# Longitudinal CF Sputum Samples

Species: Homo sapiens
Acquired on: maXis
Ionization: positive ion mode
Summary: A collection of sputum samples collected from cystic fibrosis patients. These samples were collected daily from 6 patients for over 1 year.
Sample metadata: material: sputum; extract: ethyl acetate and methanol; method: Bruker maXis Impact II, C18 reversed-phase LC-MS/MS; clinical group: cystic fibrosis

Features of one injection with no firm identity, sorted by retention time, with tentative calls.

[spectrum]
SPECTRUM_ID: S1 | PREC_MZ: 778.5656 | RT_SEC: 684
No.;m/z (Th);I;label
1;146.9833;40;C4H4O4P+
2;184.0746;100;C12H10NO+
3;185.0816;17;C9H13O4+
4;186.0804;7;
5;337.2723;8;C21H37O3+
6;390.2769;7;
7;575.5010;15;C37H67O4+
8;577.5237;11;C40H67NO+•
9;597.4846;24;
10;598.4915;9;C35H69NO4P+
11;599.5004;13;C39H67O4+
12;721.4778;32;
13;722.4785;8;
14;723.4872;23;
Annotation: Tentative composition C45H81NO7P+. Likely class: Glycerophospholipids. A better scan would help confirm this.

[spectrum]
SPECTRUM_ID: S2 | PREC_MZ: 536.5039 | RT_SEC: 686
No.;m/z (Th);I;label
1;250.2556;15;
2;262.2538;100;C18H32N+
3;263.2574;22;
4;264.2672;7;C18H34N+
5;280.2645;10;C18H34NO+
6;281.2637;4;
7;282.2802;11;C18H36NO+
8;500.4681;3;
Annotation: Tentatively the lipid Cer 34:2;O2 (C34H65NO3, [M+H]+).

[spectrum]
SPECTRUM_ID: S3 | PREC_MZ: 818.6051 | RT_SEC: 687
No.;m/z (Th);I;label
1;146.9859;10;
2;184.0748;100;C12H10NO+
3;185.0781;12;
4;186.0832;7;
5;755.4946;6;
6;757.5283;6;
7;759.5163;6;
8;760.5219;7;C44H75NO7P+ (loss of C4H10)
9;761.5571;7;
10;762.5594;6;
11;763.5559;8;C45H80O7P+ (loss of C3H5N)
12;816.5815;8;
13;816.6323;7;
14;818.6011;7;precursor
Annotation: Likely the lipid PC O-40:7 (C48H84NO7P, [M+H]+).

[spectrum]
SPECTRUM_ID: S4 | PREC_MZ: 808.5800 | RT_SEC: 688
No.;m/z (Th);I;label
1;146.9828;63;C4H4O4P+
2;184.0747;100;C12H10NO+
3;601.5146;14;C39H69O4+
4;603.5330;13;C39H71O4+
5;623.5093;14;
6;624.4998;9;C40H66NO4+
7;625.5134;30;
8;627.5236;15;
9;747.4967;10;
10;749.5048;44;C43H74O8P+ (loss of C3H9N)
11;750.5126;13;C43H75O8P+•
12;751.5252;21;C43H76O8P+ (loss of C3H7N)
13;806.5629;27;
14;808.5780;39;precursor
Annotation: Tentative composition C46H83NO8P+. Likely class: Glycerophospholipids. A better scan would help confirm this.

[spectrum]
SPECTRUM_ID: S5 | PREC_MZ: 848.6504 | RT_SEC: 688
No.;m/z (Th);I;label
1;146.9867;11;
2;184.0734;100;C5H15NO4P+
3;185.0787;5;
4;186.0727;5;
5;300.0558;7;
6;355.0711;9;
7;357.0655;6;
8;371.1037;11;
9;429.0941;13;
10;783.5712;5;
11;791.6005;11;
12;844.6127;9;
13;846.6887;5;
14;848.6459;15;precursor
Annotation: C50H91NO7P+; most likely C50H90NO7P as [M+H]+. No structure assigned.

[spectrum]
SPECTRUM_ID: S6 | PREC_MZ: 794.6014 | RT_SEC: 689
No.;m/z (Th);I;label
1;146.9816;7;
2;184.0738;100;
3;185.0771;5;
4;589.5568;5;
5;611.5383;5;C41H71O3+
6;735.5258;15;C43H76O7P+ (loss of C3H9N)
7;736.5269;9;C42H75NO7P+ (loss of C4H10)
8;794.6027;18;precursor
Annotation: C46H85NO7P+; most likely C46H84NO7P as [M+H]+. No structure assigned. Likely class: Glycerophospholipids. A better scan would help confirm this.

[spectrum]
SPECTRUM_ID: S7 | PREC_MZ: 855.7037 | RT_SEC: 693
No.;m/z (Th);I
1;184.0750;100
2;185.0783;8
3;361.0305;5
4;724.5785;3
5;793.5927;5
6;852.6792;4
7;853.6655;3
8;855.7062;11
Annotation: Tentatively the lipid PC O-42:3 (C50H96NO7P, [M+H]+). What was isolated is the M+1 isotope of that ion.

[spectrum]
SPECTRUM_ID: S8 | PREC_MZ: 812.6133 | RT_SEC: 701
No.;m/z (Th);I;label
1;146.9826;14;C4H4O4P+
2;184.0748;100;C12H10NO+
3;185.0770;9;
4;208.0042;5;
5;374.3785;4;C26H48N+
6;389.3746;5;C27H49O+
7;605.5344;4;
8;627.5256;9;
9;723.4811;4;
10;751.5228;3;
11;808.5720;3;
12;809.5866;7;
13;810.5933;21;
14;812.6091;8;precursor
Annotation: C46H87NO8P+; most likely C46H86NO8P as [M+H]+. No structure assigned.

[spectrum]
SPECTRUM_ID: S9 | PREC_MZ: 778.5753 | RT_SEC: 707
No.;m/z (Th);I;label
1;131.0926;9;
2;148.1251;8;
3;184.0753;100;C12H10NO+
4;339.2927;11;C24H37N+•
5;361.2669;24;
6;387.2833;25;
7;389.2956;37;
8;577.5131;15;
9;597.4786;12;
10;615.5432;8;C37H76O4P+
11;637.5582;10;C43H73O3+
12;641.5707;10;
13;721.4772;13;
14;776.5346;11;
Annotation: Tentative composition C45H81NO7P+.

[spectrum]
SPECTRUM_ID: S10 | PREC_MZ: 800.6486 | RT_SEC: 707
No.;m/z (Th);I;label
1;146.9765;6;
2;147.0016;6;
3;184.0741;100;
4;185.0768;11;
5;186.0903;6;C12H12NO+
6;461.2630;6;C23H42O7P+
7;592.5709;12;
8;631.4937;6;
9;657.5747;6;
10;759.5202;6;
11;760.5837;6;
12;761.5301;7;
13;797.6804;6;
14;798.5592;5;
Annotation: Likely the lipid PC O-38:2 (C46H90NO7P, [M+H]+).

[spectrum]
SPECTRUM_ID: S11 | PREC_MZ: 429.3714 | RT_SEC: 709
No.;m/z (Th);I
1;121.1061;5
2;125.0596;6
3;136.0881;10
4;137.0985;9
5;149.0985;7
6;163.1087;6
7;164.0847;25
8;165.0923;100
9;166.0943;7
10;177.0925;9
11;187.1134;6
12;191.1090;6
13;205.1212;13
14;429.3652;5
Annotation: The ion is C29H49O2+.

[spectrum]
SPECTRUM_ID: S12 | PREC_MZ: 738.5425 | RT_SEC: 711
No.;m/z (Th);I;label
1;146.9829;7;C4H4O4P+
2;184.0735;100;C5H15NO4P+
3;184.1170;6;
4;185.0764;16;
5;361.2720;16;C23H37O3+
6;378.2733;6;C19H41NO4P+
7;469.2351;5;C24H38O7P+
8;478.3225;5;
9;534.3560;6;C27H53NO7P+
10;537.5332;7;
11;601.5375;12;
12;683.4994;13;C39H72O7P+ (loss of C3H5N)
13;698.4747;7;
14;736.5648;7;
Annotation: C42H77NO7P+; most likely C42H76NO7P as [M+H]+. No structure assigned.

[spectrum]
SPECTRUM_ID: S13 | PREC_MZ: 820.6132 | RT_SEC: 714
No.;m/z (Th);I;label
1;86.1018;6;
2;124.1251;6;
3;146.9928;5;
4;184.0746;100;C12H10NO+
5;635.5210;5;
6;759.5186;9;
7;760.5309;10;
8;761.5394;7;
9;762.5471;5;C44H77NO7P+ (loss of C4H10)
10;763.5633;9;C45H80O7P+ (loss of C3H7N)
11;816.5927;8;
12;817.5854;10;
13;818.5900;12;
14;820.6163;9;precursor
Annotation: Likely the lipid PC O-40:6 (C48H86NO7P, [M+H]+). A better scan would help confirm this.

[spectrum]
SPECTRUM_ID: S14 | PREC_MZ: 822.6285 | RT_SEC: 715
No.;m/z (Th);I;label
1;125.0042;8;
2;184.0741;100;
3;185.0767;11;
4;186.0815;5;
5;618.5689;4;
6;638.5725;5;
7;761.5447;9;
8;762.5500;5;
9;763.5574;10;C45H80O7P+ (loss of C3H9N)
10;764.5660;10;C45H81O7P+•
11;765.5621;9;
12;818.6063;6;
13;820.6154;16;
14;822.6332;16;precursor
Annotation: C48H89NO7P+; most likely C48H88NO7P as [M+H]+. No structure assigned. Likely class: Glycerophospholipids. A better scan would help confirm this.

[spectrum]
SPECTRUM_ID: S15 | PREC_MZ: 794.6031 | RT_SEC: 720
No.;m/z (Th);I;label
1;146.9846;6;C4H4O4P+
2;184.0744;100;C12H10NO+
3;185.0755;13;
4;589.5568;5;
5;611.5312;3;
6;735.5256;17;C43H76O7P+ (loss of C3H9N)
7;736.5400;9;
8;737.5413;6;C43H78O7P+ (loss of C3H7N)
9;794.5995;17;
Annotation: C46H85NO7P+; most likely C46H84NO7P as [M+H]+. No structure assigned. A better scan would help confirm this.

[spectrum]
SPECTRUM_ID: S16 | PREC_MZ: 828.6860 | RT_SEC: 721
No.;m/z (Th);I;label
1;146.9852;4;
2;184.0751;100;C12H10NO+
3;185.0772;6;
4;645.4727;4;
5;647.5012;5;C36H72O7P+
6;753.6194;4;
7;766.5443;5;
8;766.6165;4;
9;768.4991;4;
10;769.4788;11;
11;772.4892;4;
12;824.6884;4;
13;826.6832;7;
14;828.6816;8;precursor
Annotation: Tentatively the lipid PC O-40:2 (C48H94NO7P, [M+H]+). A better scan would help confirm this.

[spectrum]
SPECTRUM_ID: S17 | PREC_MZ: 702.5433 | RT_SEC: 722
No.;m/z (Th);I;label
1;151.1479;5;C11H19+
2;164.1546;6;
3;184.0746;100;C12H10NO+
4;223.0594;8;
5;277.2478;6;
6;279.2733;11;
7;314.2813;8;
8;337.2714;33;C21H37O3+
9;338.2734;7;
10;339.2899;39;C21H39O3+
11;340.2946;21;
12;364.2606;16;
13;645.3672;27;
14;646.3698;21;
Annotation: Tentative composition C39H77NO7P+. Likely class: Glycerophospholipids.

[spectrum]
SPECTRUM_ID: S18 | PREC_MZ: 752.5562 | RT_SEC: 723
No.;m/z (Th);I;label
1;147.1172;12;C11H15+
2;184.0745;81;C12H10NO+
3;185.0753;17;
4;337.2744;13;C21H37O3+
5;361.2737;100;C23H37O3+
6;362.2734;48;
7;363.2903;17;C23H39O3+
8;387.2899;18;C25H39O3+
9;388.2941;15;C21H43NO3P+
10;390.2752;28;
11;391.2844;14;C24H39O4+
12;392.2838;15;
13;609.5145;13;
14;752.5547;17;
Annotation: The ion is C43H79NO7P+. A better scan would help confirm this.

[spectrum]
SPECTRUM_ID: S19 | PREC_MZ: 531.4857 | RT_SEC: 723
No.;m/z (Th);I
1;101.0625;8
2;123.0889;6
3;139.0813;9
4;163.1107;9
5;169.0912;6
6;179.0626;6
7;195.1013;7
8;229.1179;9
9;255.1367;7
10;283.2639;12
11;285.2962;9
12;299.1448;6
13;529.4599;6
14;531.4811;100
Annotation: Tentative composition C32H64N2NaO2+. This ion alone may not settle the call.

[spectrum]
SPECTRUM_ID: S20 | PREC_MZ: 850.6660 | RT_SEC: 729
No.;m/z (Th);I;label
1;125.0071;5;
2;140.1555;5;
3;146.9825;7;
4;184.0734;100;C5H15NO4P+
5;184.1707;5;
6;781.5490;7;
7;782.5585;8;
8;784.5715;5;
9;789.5657;6;
10;790.5831;6;
11;791.6392;5;
12;807.9856;5;
13;848.6476;12;
14;850.6642;19;precursor
Annotation: Likely the lipid PC O-42:5 (C50H92NO7P, [M+H]+).

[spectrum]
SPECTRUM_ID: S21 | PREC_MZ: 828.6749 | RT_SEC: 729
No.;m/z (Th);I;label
1;146.9825;13;
2;178.1200;5;
3;184.0735;100;C5H15NO4P+
4;185.0763;13;
5;194.9972;5;
6;479.3309;4;
7;487.4101;5;
8;645.4852;8;C36H70O7P+
9;646.4941;14;
10;647.5588;4;
11;649.5067;7;
12;769.4860;9;
13;786.5446;6;
14;825.6666;7;
Annotation: C48H95NO7P+; most likely C48H94NO7P as [M+H]+. No structure assigned. A better scan would help confirm this.

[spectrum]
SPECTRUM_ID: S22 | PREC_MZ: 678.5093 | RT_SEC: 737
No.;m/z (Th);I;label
1;125.0983;8;
2;184.0746;100;C12H10NO+
3;184.1139;11;
4;185.0804;14;
5;185.1136;8;
6;202.0625;7;C8H13NO3P+
7;264.1527;6;
8;319.1592;8;
9;467.2582;7;
10;492.9225;7;
11;590.5910;6;
12;675.5818;7;
13;675.6270;8;
Annotation: C36H73NO8P+; most likely C36H72NO8P as [M+H]+. No structure assigned. A better scan would help confirm this.

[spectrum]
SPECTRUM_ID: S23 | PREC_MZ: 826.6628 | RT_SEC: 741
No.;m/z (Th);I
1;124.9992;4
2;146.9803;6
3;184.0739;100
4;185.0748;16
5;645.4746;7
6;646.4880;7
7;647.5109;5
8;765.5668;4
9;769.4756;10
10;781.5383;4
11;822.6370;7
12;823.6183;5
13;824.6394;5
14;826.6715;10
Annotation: C48H93NO7P+; most likely C48H92NO7P as [M+H]+. No structure assigned. Likely class: Glycerophospholipids. A better scan would help confirm this.

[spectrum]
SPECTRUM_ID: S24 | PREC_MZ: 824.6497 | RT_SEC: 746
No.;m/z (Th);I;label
1;125.0032;4;
2;184.0739;100;
3;185.0776;16;
4;465.2204;4;
5;508.4633;4;
6;637.5340;4;
7;762.5550;5;
8;763.5547;8;
9;764.5787;7;
10;765.5740;4;C45H82O7P+ (loss of C3H9N)
11;820.6074;4;
12;822.5274;5;
13;822.6251;11;
14;824.6447;14;precursor
Annotation: Likely the lipid PC O-40:4 (C48H90NO7P, [M+H]+).

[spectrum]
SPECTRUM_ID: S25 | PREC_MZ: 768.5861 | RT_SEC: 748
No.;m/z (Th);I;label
1;146.9827;15;C4H4O4P+
2;164.0115;7;
3;184.0747;100;C12H10NO+
4;563.5386;14;C37H71O3+
5;564.5403;7;
6;585.5271;6;
7;627.5361;8;C41H71O4+
8;629.5528;5;C41H73O4+
9;707.4957;5;
10;709.5176;49;C41H74O7P+ (loss of C3H9N)
11;710.5162;26;
12;711.5115;8;
13;725.5098;4;
14;768.5867;41;precursor
Annotation: Tentative composition C44H83NO7P+. A better scan would help confirm this.

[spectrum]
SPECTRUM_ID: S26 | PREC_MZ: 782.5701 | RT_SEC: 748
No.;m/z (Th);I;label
1;146.9829;14;C4H4O4P+
2;184.0746;100;C12H10NO+
3;185.0792;4;
4;597.4791;6;
5;599.4927;5;
6;600.5005;3;
7;721.4794;4;
8;723.4976;4;C41H72O8P+ (loss of C3H9N)
9;725.5089;4;
10;780.5464;7;
11;782.5656;10;precursor
Annotation: Tentative composition C44H81NO8P+. Likely class: Glycerophospholipids.

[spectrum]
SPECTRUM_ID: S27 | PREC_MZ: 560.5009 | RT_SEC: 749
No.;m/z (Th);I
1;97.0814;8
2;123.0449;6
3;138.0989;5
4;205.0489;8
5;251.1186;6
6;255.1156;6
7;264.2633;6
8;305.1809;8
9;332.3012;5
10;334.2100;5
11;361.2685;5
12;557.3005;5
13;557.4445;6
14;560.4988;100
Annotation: The ion is C34H67NNaO3+. This ion alone may not settle the call.

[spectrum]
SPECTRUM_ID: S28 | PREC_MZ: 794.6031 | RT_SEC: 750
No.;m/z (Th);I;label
1;111.1186;4;
2;125.0013;5;
3;146.9844;21;C4H4O4P+
4;184.0742;100;
5;195.0034;5;C5H8O6P+
6;589.5523;7;C39H73O3+
7;590.5508;5;C38H72NO3+
8;611.5335;5;
9;653.5552;5;
10;735.5270;26;C43H76O7P+ (loss of C3H9N)
11;736.5230;10;C42H75NO7P+ (loss of C4H10)
12;737.5411;6;C43H78O7P+ (loss of C3H7N)
13;792.5847;6;
14;794.6010;27;precursor
Annotation: Likely the lipid PC O-38:5 (C46H84NO7P, [M+H]+). A better scan would help confirm this.

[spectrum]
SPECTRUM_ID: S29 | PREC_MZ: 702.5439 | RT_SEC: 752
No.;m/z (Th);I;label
1;109.1068;7;
2;111.1214;10;
3;137.0573;10;
4;146.9827;10;C4H4O4P+
5;184.0752;100;C12H10NO+
6;279.2700;16;
7;313.2787;9;
8;337.2736;31;C21H37O3+
9;339.2883;89;C21H39O3+
10;340.2916;16;
11;364.2567;16;
12;561.5301;8;
13;563.5189;7;
14;700.4841;9;
Annotation: The ion is C39H77NO7P+. Likely class: Glycerophospholipids. A better scan would help confirm this.
